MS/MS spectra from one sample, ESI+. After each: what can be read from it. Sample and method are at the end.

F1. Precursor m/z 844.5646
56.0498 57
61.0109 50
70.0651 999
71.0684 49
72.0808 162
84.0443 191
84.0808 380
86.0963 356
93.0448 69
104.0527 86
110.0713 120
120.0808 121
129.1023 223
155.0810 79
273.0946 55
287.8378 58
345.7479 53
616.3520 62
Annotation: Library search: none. No confident formula. Fragments with one fitting formula: 129.1023 C6H13N2O+, 120.0808 C8H10N+, 110.0713 C5H8N3+, 93.0448 C5H5N2+, 86.0963 C5H12N+, 84.0808 C5H10N+, 84.0443 C4H6NO+, 72.0808 C4H10N+, 70.0651 C4H8N+, 56.0498 C3H6N+. Possible markers: 86.0963 (leucine or isoleucine immonium), 84.0808 (lysine or pipecolate immonium), 84.0443 (glutamate or glutamine fragment). Retention 263 s.

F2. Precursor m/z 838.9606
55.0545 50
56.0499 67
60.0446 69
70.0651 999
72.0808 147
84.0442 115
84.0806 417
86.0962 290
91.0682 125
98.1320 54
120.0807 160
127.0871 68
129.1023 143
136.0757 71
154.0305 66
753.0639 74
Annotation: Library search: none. No confident formula. Fragments with one fitting formula: 136.0757 C8H10NO+, 129.1023 C6H13N2O+, 127.0871 C6H11N2O+, 120.0807 C8H10N+, 86.0962 C5H12N+, 84.0806 C5H10N+, 84.0442 C4H6NO+, 72.0808 C4H10N+, 70.0651 C4H8N+, 60.0446 C2H6NO+, 56.0499 C3H6N+, 55.0545 C4H7+. Possible markers: 120.0807 (phenylalanine immonium), 86.0962 (leucine or isoleucine immonium), 84.0806 (lysine or pipecolate immonium). Retention 264 s.

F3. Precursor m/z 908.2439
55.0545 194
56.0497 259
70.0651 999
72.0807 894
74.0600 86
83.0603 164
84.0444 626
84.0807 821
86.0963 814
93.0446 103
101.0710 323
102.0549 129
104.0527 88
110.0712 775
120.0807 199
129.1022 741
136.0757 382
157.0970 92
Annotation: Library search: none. No confident formula. Fragments with one fitting formula: 157.0970 C7H13N2O2+, 136.0757 C8H10NO+, 129.1022 C6H13N2O+, 120.0807 C8H10N+, 110.0712 C5H8N3+, 102.0549 C4H8NO2+, 101.0710 C4H9N2O+, 93.0446 C5H5N2+, 86.0963 C5H12N+, 84.0807 C5H10N+, 84.0444 C4H6NO+, 83.0603 C4H7N2+, 74.0600 C3H8NO+, 72.0807 C4H10N+, 70.0651 C4H8N+, 56.0497 C3H6N+, 55.0545 C4H7+. Possible markers: 136.0757 (tyrosine immonium), 120.0807 (phenylalanine immonium), 110.0712 (histidine immonium). Retention 268 s.

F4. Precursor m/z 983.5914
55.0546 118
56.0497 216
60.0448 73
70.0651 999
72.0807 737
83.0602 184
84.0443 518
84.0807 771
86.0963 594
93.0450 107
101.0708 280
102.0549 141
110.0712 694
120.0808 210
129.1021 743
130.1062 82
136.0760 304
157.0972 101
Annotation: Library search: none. No confident formula. Fragments with one fitting formula: 157.0972 C7H13N2O2+, 136.0760 C8H10NO+, 129.1021 C6H13N2O+, 120.0808 C8H10N+, 110.0712 C5H8N3+, 102.0549 C4H8NO2+, 101.0708 C4H9N2O+, 93.0450 C5H5N2+, 86.0963 C5H12N+, 84.0807 C5H10N+, 84.0443 C4H6NO+, 83.0602 C4H7N2+, 72.0807 C4H10N+, 70.0651 C4H8N+, 60.0448 C2H6NO+, 56.0497 C3H6N+, 55.0546 C4H7+. Possible markers: 136.0760 (tyrosine immonium), 120.0808 (phenylalanine immonium), 110.0712 (histidine immonium). Retention 269 s.

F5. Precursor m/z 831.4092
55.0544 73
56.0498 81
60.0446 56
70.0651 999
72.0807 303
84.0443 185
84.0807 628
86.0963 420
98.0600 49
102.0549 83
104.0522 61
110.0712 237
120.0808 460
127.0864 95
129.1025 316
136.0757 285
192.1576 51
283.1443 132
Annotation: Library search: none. No confident formula. Fragments with one fitting formula: 136.0757 C8H10NO+, 129.1025 C6H13N2O+, 127.0864 C6H11N2O+, 120.0808 C8H10N+, 110.0712 C5H8N3+, 102.0549 C4H8NO2+, 86.0963 C5H12N+, 84.0807 C5H10N+, 84.0443 C4H6NO+, 72.0807 C4H10N+, 70.0651 C4H8N+, 60.0446 C2H6NO+, 56.0498 C3H6N+, 55.0544 C4H7+. Possible markers: 136.0757 (tyrosine immonium), 120.0808 (phenylalanine immonium), 110.0712 (histidine immonium). Retention 275 s.

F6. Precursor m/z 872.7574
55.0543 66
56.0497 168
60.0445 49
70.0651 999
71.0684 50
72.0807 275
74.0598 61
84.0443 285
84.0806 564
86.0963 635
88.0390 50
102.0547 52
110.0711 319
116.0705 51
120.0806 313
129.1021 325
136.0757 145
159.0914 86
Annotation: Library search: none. No confident formula. Fragments with one fitting formula: 159.0914 C10H11N2+, 136.0757 C8H10NO+, 129.1021 C6H13N2O+, 120.0806 C8H10N+, 116.0705 C5H10NO2+, 110.0711 C5H8N3+, 102.0547 C4H8NO2+, 86.0963 C5H12N+, 84.0806 C5H10N+, 84.0443 C4H6NO+, 74.0598 C3H8NO+, 72.0807 C4H10N+, 70.0651 C4H8N+, 56.0497 C3H6N+, 55.0543 C4H7+. Possible markers: 120.0806 (phenylalanine immonium), 110.0711 (histidine immonium), 86.0963 (leucine or isoleucine immonium). Retention 278 s.

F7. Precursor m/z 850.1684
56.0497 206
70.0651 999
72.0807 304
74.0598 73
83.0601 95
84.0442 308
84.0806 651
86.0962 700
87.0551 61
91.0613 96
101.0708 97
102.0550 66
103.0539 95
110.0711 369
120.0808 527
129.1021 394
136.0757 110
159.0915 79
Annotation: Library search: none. No confident formula. Fragments with one fitting formula: 159.0915 C10H11N2+, 136.0757 C8H10NO+, 129.1021 C6H13N2O+, 120.0808 C8H10N+, 110.0711 C5H8N3+, 103.0539 C8H7+, 102.0550 C4H8NO2+, 101.0708 C4H9N2O+, 87.0551 C3H7N2O+, 86.0962 C5H12N+, 84.0806 C5H10N+, 84.0442 C4H6NO+, 83.0601 C4H7N2+, 74.0598 C3H8NO+, 72.0807 C4H10N+, 70.0651 C4H8N+, 56.0497 C3H6N+. Possible markers: 120.0808 (phenylalanine immonium), 110.0711 (histidine immonium), 86.0962 (leucine or isoleucine immonium). Retention 278 s.

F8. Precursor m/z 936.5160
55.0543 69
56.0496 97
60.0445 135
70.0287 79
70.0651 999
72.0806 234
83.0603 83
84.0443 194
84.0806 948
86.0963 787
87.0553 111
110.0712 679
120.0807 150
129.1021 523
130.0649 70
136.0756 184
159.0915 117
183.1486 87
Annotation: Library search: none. No confident formula. Fragments with one fitting formula: 159.0915 C10H11N2+, 136.0756 C8H10NO+, 130.0649 C9H8N+, 129.1021 C6H13N2O+, 120.0807 C8H10N+, 110.0712 C5H8N3+, 87.0553 C3H7N2O+, 86.0963 C5H12N+, 84.0806 C5H10N+, 84.0443 C4H6NO+, 83.0603 C4H7N2+, 72.0806 C4H10N+, 70.0651 C4H8N+, 70.0287 C3H4NO+, 60.0445 C2H6NO+, 56.0496 C3H6N+, 55.0543 C4H7+. Possible markers: 136.0756 (tyrosine immonium), 120.0807 (phenylalanine immonium), 110.0712 (histidine immonium). Retention 278 s.

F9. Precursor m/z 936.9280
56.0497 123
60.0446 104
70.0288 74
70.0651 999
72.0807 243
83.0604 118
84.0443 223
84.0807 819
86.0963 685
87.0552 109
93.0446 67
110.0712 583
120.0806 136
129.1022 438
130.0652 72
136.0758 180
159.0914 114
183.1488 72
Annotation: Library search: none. No confident formula. Fragments with one fitting formula: 159.0914 C10H11N2+, 136.0758 C8H10NO+, 130.0652 C9H8N+, 129.1022 C6H13N2O+, 120.0806 C8H10N+, 110.0712 C5H8N3+, 93.0446 C5H5N2+, 87.0552 C3H7N2O+, 86.0963 C5H12N+, 84.0807 C5H10N+, 84.0443 C4H6NO+, 83.0604 C4H7N2+, 72.0807 C4H10N+, 70.0651 C4H8N+, 70.0288 C3H4NO+, 60.0446 C2H6NO+, 56.0497 C3H6N+. Possible markers: 136.0758 (tyrosine immonium), 110.0712 (histidine immonium), 86.0963 (leucine or isoleucine immonium). Retention 279 s.

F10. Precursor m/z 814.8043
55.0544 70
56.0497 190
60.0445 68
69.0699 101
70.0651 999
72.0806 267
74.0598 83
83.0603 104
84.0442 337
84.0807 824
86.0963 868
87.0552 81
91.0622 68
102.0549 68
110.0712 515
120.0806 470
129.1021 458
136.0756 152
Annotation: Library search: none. No confident formula. Fragments with one fitting formula: 136.0756 C8H10NO+, 129.1021 C6H13N2O+, 120.0806 C8H10N+, 110.0712 C5H8N3+, 102.0549 C4H8NO2+, 87.0552 C3H7N2O+, 86.0963 C5H12N+, 84.0807 C5H10N+, 84.0442 C4H6NO+, 83.0603 C4H7N2+, 74.0598 C3H8NO+, 72.0806 C4H10N+, 70.0651 C4H8N+, 69.0699 C5H9+, 60.0445 C2H6NO+, 56.0497 C3H6N+, 55.0544 C4H7+. Possible markers: 136.0756 (tyrosine immonium), 120.0806 (phenylalanine immonium), 110.0712 (histidine immonium). Retention 279 s.

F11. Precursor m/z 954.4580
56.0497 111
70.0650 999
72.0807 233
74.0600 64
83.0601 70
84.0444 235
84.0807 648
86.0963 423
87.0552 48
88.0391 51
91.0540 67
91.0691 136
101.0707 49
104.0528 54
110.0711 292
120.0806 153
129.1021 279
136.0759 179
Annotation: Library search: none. No confident formula. Fragments with one fitting formula: 136.0759 C8H10NO+, 129.1021 C6H13N2O+, 120.0806 C8H10N+, 110.0711 C5H8N3+, 91.0540 C7H7+, 88.0391 C3H6NO2+, 86.0963 C5H12N+, 84.0807 C5H10N+, 84.0444 C4H6NO+, 83.0601 C4H7N2+, 74.0600 C3H8NO+, 72.0807 C4H10N+, 70.0650 C4H8N+, 56.0497 C3H6N+. Possible markers: 136.0759 (tyrosine immonium), 120.0806 (phenylalanine immonium), 110.0711 (histidine immonium). Retention 280 s.

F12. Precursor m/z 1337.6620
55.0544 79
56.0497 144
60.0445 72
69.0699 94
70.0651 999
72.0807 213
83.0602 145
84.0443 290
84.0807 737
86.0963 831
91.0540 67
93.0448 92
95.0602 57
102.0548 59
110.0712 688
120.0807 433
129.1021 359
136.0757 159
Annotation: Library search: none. No confident formula. Fragments with one fitting formula: 136.0757 C8H10NO+, 129.1021 C6H13N2O+, 120.0807 C8H10N+, 110.0712 C5H8N3+, 102.0548 C4H8NO2+, 95.0602 C5H7N2+, 93.0448 C5H5N2+, 91.0540 C7H7+, 86.0963 C5H12N+, 84.0807 C5H10N+, 84.0443 C4H6NO+, 83.0602 C4H7N2+, 72.0807 C4H10N+, 70.0651 C4H8N+, 69.0699 C5H9+, 60.0445 C2H6NO+, 56.0497 C3H6N+, 55.0544 C4H7+. Possible markers: 136.0757 (tyrosine immonium), 120.0807 (phenylalanine immonium), 110.0712 (histidine immonium). Retention 281 s.

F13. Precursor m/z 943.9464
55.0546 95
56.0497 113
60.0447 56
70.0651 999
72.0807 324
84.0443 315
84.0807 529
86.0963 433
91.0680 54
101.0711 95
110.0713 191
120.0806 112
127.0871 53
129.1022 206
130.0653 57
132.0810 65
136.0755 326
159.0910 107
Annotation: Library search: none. No confident formula. Fragments with one fitting formula: 159.0910 C10H11N2+, 136.0755 C8H10NO+, 132.0810 C9H10N+, 130.0653 C9H8N+, 129.1022 C6H13N2O+, 127.0871 C6H11N2O+, 120.0806 C8H10N+, 110.0713 C5H8N3+, 101.0711 C4H9N2O+, 86.0963 C5H12N+, 84.0807 C5H10N+, 84.0443 C4H6NO+, 72.0807 C4H10N+, 70.0651 C4H8N+, 60.0447 C2H6NO+, 56.0497 C3H6N+, 55.0546 C4H7+. Possible markers: 136.0755 (tyrosine immonium), 110.0713 (histidine immonium), 86.0963 (leucine or isoleucine immonium). Retention 282 s.

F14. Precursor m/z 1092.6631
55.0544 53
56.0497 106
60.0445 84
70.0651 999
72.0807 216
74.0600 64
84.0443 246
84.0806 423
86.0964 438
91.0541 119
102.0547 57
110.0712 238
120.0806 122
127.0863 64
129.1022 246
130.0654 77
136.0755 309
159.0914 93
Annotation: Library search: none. No confident formula. Fragments with one fitting formula: 159.0914 C10H11N2+, 136.0755 C8H10NO+, 130.0654 C9H8N+, 129.1022 C6H13N2O+, 127.0863 C6H11N2O+, 120.0806 C8H10N+, 110.0712 C5H8N3+, 102.0547 C4H8NO2+, 91.0541 C7H7+, 86.0964 C5H12N+, 84.0806 C5H10N+, 84.0443 C4H6NO+, 74.0600 C3H8NO+, 72.0807 C4H10N+, 70.0651 C4H8N+, 60.0445 C2H6NO+, 56.0497 C3H6N+, 55.0544 C4H7+. Possible markers: 136.0755 (tyrosine immonium), 110.0712 (histidine immonium), 86.0964 (leucine or isoleucine immonium). Retention 283 s.

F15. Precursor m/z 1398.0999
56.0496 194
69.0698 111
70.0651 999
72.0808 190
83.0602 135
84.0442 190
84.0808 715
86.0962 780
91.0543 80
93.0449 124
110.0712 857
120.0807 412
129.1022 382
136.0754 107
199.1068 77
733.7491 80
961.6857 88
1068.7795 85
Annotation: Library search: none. No confident formula. Fragments with one fitting formula: 136.0754 C8H10NO+, 129.1022 C6H13N2O+, 120.0807 C8H10N+, 110.0712 C5H8N3+, 93.0449 C5H5N2+, 91.0543 C7H7+, 86.0962 C5H12N+, 84.0808 C5H10N+, 84.0442 C4H6NO+, 83.0602 C4H7N2+, 72.0808 C4H10N+, 70.0651 C4H8N+, 69.0698 C5H9+, 56.0496 C3H6N+. Possible markers: 120.0807 (phenylalanine immonium), 110.0712 (histidine immonium), 86.0962 (leucine or isoleucine immonium). Retention 283 s.

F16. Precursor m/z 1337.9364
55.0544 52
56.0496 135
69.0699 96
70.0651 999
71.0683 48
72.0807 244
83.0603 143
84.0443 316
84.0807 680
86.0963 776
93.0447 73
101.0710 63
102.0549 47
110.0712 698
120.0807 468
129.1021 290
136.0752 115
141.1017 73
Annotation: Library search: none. No confident formula. Fragments with one fitting formula: 129.1021 C6H13N2O+, 120.0807 C8H10N+, 110.0712 C5H8N3+, 101.0710 C4H9N2O+, 93.0447 C5H5N2+, 86.0963 C5H12N+, 84.0807 C5H10N+, 84.0443 C4H6NO+, 83.0603 C4H7N2+, 72.0807 C4H10N+, 70.0651 C4H8N+, 69.0699 C5H9+, 56.0496 C3H6N+, 55.0544 C4H7+. Possible markers: 120.0807 (phenylalanine immonium), 110.0712 (histidine immonium), 86.0963 (leucine or isoleucine immonium). Retention 283 s.

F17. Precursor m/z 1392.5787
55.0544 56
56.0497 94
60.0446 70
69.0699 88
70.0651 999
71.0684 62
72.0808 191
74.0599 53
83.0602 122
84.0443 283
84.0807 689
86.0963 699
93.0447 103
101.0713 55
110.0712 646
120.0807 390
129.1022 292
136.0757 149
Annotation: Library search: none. No confident formula. Fragments with one fitting formula: 136.0757 C8H10NO+, 129.1022 C6H13N2O+, 120.0807 C8H10N+, 110.0712 C5H8N3+, 101.0713 C4H9N2O+, 93.0447 C5H5N2+, 86.0963 C5H12N+, 84.0807 C5H10N+, 84.0443 C4H6NO+, 83.0602 C4H7N2+, 74.0599 C3H8NO+, 72.0808 C4H10N+, 70.0651 C4H8N+, 69.0699 C5H9+, 60.0446 C2H6NO+, 56.0497 C3H6N+, 55.0544 C4H7+. Possible markers: 120.0807 (phenylalanine immonium), 110.0712 (histidine immonium), 86.0963 (leucine or isoleucine immonium). Retention 283 s.

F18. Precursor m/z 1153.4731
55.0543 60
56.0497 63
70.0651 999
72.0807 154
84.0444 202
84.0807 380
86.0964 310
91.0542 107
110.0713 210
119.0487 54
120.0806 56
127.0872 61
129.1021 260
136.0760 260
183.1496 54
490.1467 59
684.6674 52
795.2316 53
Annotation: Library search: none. No confident formula. Fragments with one fitting formula: 136.0760 C8H10NO+, 129.1021 C6H13N2O+, 127.0872 C6H11N2O+, 120.0806 C8H10N+, 110.0713 C5H8N3+, 91.0542 C7H7+, 86.0964 C5H12N+, 84.0807 C5H10N+, 84.0444 C4H6NO+, 72.0807 C4H10N+, 70.0651 C4H8N+, 56.0497 C3H6N+, 55.0543 C4H7+. Possible markers: 136.0760 (tyrosine immonium), 110.0713 (histidine immonium), 86.0964 (leucine or isoleucine immonium). Retention 284 s.

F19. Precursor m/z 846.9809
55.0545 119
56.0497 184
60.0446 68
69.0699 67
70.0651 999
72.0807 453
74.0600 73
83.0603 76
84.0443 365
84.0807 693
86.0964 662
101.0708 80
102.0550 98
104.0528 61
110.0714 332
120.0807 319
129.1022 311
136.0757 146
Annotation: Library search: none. No confident formula. Fragments with one fitting formula: 136.0757 C8H10NO+, 129.1022 C6H13N2O+, 120.0807 C8H10N+, 110.0714 C5H8N3+, 102.0550 C4H8NO2+, 101.0708 C4H9N2O+, 86.0964 C5H12N+, 84.0807 C5H10N+, 84.0443 C4H6NO+, 83.0603 C4H7N2+, 74.0600 C3H8NO+, 72.0807 C4H10N+, 70.0651 C4H8N+, 69.0699 C5H9+, 60.0446 C2H6NO+, 56.0497 C3H6N+, 55.0545 C4H7+. Possible markers: 120.0807 (phenylalanine immonium), 110.0714 (histidine immonium), 86.0964 (leucine or isoleucine immonium). Retention 287 s.

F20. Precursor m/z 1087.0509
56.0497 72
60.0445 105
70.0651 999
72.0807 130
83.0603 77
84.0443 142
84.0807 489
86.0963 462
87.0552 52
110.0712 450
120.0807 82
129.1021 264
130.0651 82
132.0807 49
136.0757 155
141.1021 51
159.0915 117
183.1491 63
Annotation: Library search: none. No confident formula. Fragments with one fitting formula: 159.0915 C10H11N2+, 141.1021 C7H13N2O+, 136.0757 C8H10NO+, 130.0651 C9H8N+, 129.1021 C6H13N2O+, 120.0807 C8H10N+, 110.0712 C5H8N3+, 87.0552 C3H7N2O+, 86.0963 C5H12N+, 84.0807 C5H10N+, 84.0443 C4H6NO+, 83.0603 C4H7N2+, 72.0807 C4H10N+, 70.0651 C4H8N+, 60.0445 C2H6NO+, 56.0497 C3H6N+. Possible markers: 136.0757 (tyrosine immonium), 110.0712 (histidine immonium), 86.0963 (leucine or isoleucine immonium). Retention 289 s.

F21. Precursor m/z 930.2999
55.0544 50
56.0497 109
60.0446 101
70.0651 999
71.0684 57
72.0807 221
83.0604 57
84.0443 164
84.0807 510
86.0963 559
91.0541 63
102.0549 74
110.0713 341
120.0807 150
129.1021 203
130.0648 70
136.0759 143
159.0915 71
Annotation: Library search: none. No confident formula. Fragments with one fitting formula: 159.0915 C10H11N2+, 136.0759 C8H10NO+, 130.0648 C9H8N+, 129.1021 C6H13N2O+, 120.0807 C8H10N+, 110.0713 C5H8N3+, 102.0549 C4H8NO2+, 91.0541 C7H7+, 86.0963 C5H12N+, 84.0807 C5H10N+, 84.0443 C4H6NO+, 83.0604 C4H7N2+, 72.0807 C4H10N+, 70.0651 C4H8N+, 60.0446 C2H6NO+, 56.0497 C3H6N+, 55.0544 C4H7+. Possible markers: 120.0807 (phenylalanine immonium), 110.0713 (histidine immonium), 86.0963 (leucine or isoleucine immonium). Retention 289 s.

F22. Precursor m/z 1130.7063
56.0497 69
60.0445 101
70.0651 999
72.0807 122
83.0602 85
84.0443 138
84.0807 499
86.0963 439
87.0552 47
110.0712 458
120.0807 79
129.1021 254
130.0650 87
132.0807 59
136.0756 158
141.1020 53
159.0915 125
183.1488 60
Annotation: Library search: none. No confident formula. Fragments with one fitting formula: 159.0915 C10H11N2+, 141.1020 C7H13N2O+, 136.0756 C8H10NO+, 132.0807 C9H10N+, 130.0650 C9H8N+, 129.1021 C6H13N2O+, 120.0807 C8H10N+, 110.0712 C5H8N3+, 86.0963 C5H12N+, 84.0807 C5H10N+, 84.0443 C4H6NO+, 83.0602 C4H7N2+, 72.0807 C4H10N+, 70.0651 C4H8N+, 60.0445 C2H6NO+, 56.0497 C3H6N+. Possible markers: 136.0756 (tyrosine immonium), 110.0712 (histidine immonium), 86.0963 (leucine or isoleucine immonium). Retention 289 s.

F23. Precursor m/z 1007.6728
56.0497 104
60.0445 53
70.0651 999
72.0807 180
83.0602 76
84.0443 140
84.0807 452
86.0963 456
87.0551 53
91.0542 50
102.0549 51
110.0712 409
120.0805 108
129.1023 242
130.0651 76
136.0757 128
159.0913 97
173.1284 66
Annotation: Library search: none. No confident formula. Fragments with one fitting formula: 173.1284 C8H17N2O2+, 159.0913 C10H11N2+, 136.0757 C8H10NO+, 130.0651 C9H8N+, 129.1023 C6H13N2O+, 120.0805 C8H10N+, 110.0712 C5H8N3+, 102.0549 C4H8NO2+, 91.0542 C7H7+, 87.0551 C3H7N2O+, 86.0963 C5H12N+, 84.0807 C5H10N+, 84.0443 C4H6NO+, 83.0602 C4H7N2+, 72.0807 C4H10N+, 70.0651 C4H8N+, 60.0445 C2H6NO+, 56.0497 C3H6N+. Possible markers: 110.0712 (histidine immonium), 86.0963 (leucine or isoleucine immonium), 84.0807 (lysine or pipecolate immonium). Retention 289 s.

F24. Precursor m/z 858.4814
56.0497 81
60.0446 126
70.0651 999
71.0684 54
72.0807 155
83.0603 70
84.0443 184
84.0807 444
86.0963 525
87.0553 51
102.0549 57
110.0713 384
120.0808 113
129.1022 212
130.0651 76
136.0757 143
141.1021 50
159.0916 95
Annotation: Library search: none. No confident formula. Fragments with one fitting formula: 159.0916 C10H11N2+, 136.0757 C8H10NO+, 130.0651 C9H8N+, 129.1022 C6H13N2O+, 120.0808 C8H10N+, 110.0713 C5H8N3+, 102.0549 C4H8NO2+, 87.0553 C3H7N2O+, 86.0963 C5H12N+, 84.0807 C5H10N+, 84.0443 C4H6NO+, 83.0603 C4H7N2+, 72.0807 C4H10N+, 70.0651 C4H8N+, 60.0446 C2H6NO+, 56.0497 C3H6N+. Possible markers: 110.0713 (histidine immonium), 86.0963 (leucine or isoleucine immonium), 84.0807 (lysine or pipecolate immonium). Retention 289 s.

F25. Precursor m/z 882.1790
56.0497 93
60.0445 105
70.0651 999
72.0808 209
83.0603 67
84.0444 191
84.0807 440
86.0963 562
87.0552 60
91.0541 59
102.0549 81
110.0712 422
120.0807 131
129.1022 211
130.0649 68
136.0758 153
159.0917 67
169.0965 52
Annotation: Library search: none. No confident formula. Fragments with one fitting formula: 159.0917 C10H11N2+, 136.0758 C8H10NO+, 130.0649 C9H8N+, 129.1022 C6H13N2O+, 120.0807 C8H10N+, 110.0712 C5H8N3+, 102.0549 C4H8NO2+, 91.0541 C7H7+, 87.0552 C3H7N2O+, 86.0963 C5H12N+, 84.0807 C5H10N+, 84.0444 C4H6NO+, 83.0603 C4H7N2+, 72.0808 C4H10N+, 70.0651 C4H8N+, 60.0445 C2H6NO+, 56.0497 C3H6N+. Possible markers: 136.0758 (tyrosine immonium), 110.0712 (histidine immonium), 86.0963 (leucine or isoleucine immonium). Retention 290 s.

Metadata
Species: Mus musculus
Instrument: Q Exactive
Run details: material: cecum; extract: 70% methanol; genotype: Baat knockout
Project: BAAT knockout mouse metabolome
MassIVE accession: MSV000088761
